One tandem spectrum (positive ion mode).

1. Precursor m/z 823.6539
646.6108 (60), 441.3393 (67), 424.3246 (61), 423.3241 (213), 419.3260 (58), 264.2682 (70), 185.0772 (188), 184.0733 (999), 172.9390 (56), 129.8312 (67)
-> A weak lead: PS O-38:0, C44H88NO9P, [M+NH4]+. Estimated probability 0.58. Elutes at 8.8 min.
Peak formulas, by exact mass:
184.0733 C5H15NO4P+
264.2682 C18H34N+
646.6108 C42H80NO3+

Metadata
Species named by the depositors: Pseudomonas aeruginosa group
Acquired on: maXis
Sample: setting: pH 5.5; material: sputum culture in artificial CF medium; health: cystic fibrosis
Study: WinCF pH Experiments
